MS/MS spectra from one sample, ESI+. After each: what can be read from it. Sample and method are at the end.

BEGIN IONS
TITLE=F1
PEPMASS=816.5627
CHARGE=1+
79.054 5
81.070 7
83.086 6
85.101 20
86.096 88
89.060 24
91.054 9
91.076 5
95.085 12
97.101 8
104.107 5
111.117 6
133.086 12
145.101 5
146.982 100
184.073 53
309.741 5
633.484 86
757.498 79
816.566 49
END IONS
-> Fragments with one fitting formula: 133.086 C6H13O3+, 111.117 C8H15+, 97.101 C7H13+, 95.085 C7H11+, 91.054 C7H7+, 89.060 C4H9O2+, 86.096 C5H12N+, 85.101 C6H13+, 83.086 C6H11+, 81.070 C6H9+, 79.054 C6H7+. Possible markers: 89.060 (polyethylene glycol unit). Eluted at 8.9 min.

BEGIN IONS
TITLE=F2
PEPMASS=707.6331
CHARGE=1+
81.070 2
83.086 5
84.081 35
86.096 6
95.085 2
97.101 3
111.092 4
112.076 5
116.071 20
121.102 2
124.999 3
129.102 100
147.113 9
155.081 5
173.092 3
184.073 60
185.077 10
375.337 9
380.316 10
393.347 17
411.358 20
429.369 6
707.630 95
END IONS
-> Fragments with one fitting formula: 147.113 C6H15N2O2+, 129.102 C6H13N2O+, 116.071 C5H10NO2+, 112.076 C6H10NO+, 86.096 C5H12N+, 84.081 C5H10N+. Possible markers: 84.081 (lysine or pipecolate immonium). Eluted at 9.1 min.

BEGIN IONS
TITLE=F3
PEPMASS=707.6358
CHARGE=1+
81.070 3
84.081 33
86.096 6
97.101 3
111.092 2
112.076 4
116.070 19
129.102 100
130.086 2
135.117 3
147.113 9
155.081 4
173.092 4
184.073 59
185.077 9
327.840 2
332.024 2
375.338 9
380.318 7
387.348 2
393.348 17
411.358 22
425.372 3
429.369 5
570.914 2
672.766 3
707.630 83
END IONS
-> Fragments with one fitting formula: 147.113 C6H15N2O2+, 116.070 C5H10NO2+, 86.096 C5H12N+, 84.081 C5H10N+. Possible markers: 84.081 (lysine or pipecolate immonium). Eluted at 9.9 min.

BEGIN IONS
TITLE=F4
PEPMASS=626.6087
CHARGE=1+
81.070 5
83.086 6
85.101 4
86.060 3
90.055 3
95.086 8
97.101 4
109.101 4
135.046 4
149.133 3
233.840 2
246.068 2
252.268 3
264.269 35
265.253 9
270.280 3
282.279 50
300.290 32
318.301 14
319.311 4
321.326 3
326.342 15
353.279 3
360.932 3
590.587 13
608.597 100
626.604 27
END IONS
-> A weak lead: Cer 39:0;O3, C39H79NO4, [M+H]+. Eluted at 10.3 min.
Peak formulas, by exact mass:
  626.604 C39H80NO4+ precursor
  608.597 C39H78NO3+ (loss of H2O)
  590.587 C39H76NO2+ (loss of 2 H2O)
  326.342 C21H44NO+
  318.301 C18H40NO3+
  300.290 C18H38NO2+
  282.279 C18H36NO+
  265.253 C18H33O+
  264.269 C18H34N+
  109.101 C8H13+
  95.086 C7H11+
  85.101 C6H13+
  83.086 C6H11+
  81.070 C6H9+

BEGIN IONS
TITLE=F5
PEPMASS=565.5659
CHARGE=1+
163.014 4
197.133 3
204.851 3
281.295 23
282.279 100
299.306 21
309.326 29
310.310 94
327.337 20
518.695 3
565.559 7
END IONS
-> [M+H]+ of C36H72N2O2; probably N-[2-(hexadecanoylamino)ethyl]octadecanamide, CCCCCCCCCCCCCCCCCC(=O)NCCNC(=O)CCCCCCCCCCCCCCC or a near isomer. Eluted at 11.1 min.
Peak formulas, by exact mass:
  327.337 C20H43N2O+
  310.310 C20H40NO+
  309.326 C20H41N2+
  299.306 C18H39N2O+
  282.279 C18H36NO+
  281.295 C18H37N2+
Candidates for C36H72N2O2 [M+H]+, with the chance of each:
  N-[2-(hexadecanoylamino)ethyl]octadecanamide, CCCCCCCCCCCCCCCCCC(=O)NCCNC(=O)CCCCCCCCCCCCCCC, p=0.73
  not listed, p=0.27

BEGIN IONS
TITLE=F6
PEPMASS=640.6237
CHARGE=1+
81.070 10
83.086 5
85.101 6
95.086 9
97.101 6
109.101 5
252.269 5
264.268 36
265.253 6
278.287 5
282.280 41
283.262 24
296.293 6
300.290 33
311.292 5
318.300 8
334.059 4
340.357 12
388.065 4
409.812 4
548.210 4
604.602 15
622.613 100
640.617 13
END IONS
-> Likely the lipid Cer 40:0;O3 (C40H81NO4, [M+H]+). Eluted at 11.7 min.
Peak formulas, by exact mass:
  640.617 C40H82NO4+ precursor
  622.613 C40H80NO3+ (loss of H2O)
  604.602 C40H78NO2+ (loss of 2 H2O)
  340.357 C22H46NO+
  318.300 C18H40NO3+
  300.290 C18H38NO2+
  283.262 C18H35O2+
  282.280 C18H36NO+
  265.253 C18H33O+
  264.268 C18H34N+
  252.269 C17H34N+
  109.101 C8H13+
  97.101 C7H13+
  95.086 C7H11+
  85.101 C6H13+
  83.086 C6H11+
  81.070 C6H9+

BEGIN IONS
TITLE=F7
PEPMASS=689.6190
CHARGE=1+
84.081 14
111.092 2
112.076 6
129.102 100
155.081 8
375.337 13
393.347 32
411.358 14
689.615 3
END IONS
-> Tentative formulas, best first: C43H81N2O4+ 0.90. If C43H81N2O4+: fragment formulas: 411.358 C24H47N2O3+, 393.347 C24H45N2O2+, 375.337 C24H43N2O+, 155.081 C7H11N2O2+, 129.102 C6H13N2O+, 112.076 C6H10NO+, 84.081 C5H10N+. Eluted at 12.5 min.

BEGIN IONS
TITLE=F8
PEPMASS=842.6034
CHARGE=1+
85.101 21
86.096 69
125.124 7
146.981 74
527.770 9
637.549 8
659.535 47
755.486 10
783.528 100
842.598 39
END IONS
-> Likely formula C48H86NO7P ([M+Na]+, ion C48H86NNaO7P+). Eluted at 13.7 min.
Peak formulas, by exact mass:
  842.598 C48H86NNaO7P+ precursor
  783.528 C45H77NaO7P+ (loss of C3H9N)
  146.981 C2H5NaO4P+
  86.096 C5H12N+
  85.101 C6H13+

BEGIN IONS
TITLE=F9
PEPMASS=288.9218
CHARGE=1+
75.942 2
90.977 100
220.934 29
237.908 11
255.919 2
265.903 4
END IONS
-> Reads as inorganic or metal-containing ion. Eluted at 14.8 min.

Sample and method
Sample origin: Tunicata
Mass spectrometer: Q Exactive
Preparation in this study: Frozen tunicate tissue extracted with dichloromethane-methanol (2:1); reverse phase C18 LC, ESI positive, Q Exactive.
Study design: Didemnid tunicates were collected around Algoa Bay, extracted for untargeted LC-MS/MS. The data were used for feature-based molecular networking and GNPS ion identity networking to explore natural products across tunicate species and sites.
Method: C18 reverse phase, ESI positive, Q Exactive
Material: tunicate tissue
Extract: dichloromethane-methanol (2:1)
Study: IIN OSU South African Tunicate samples curated
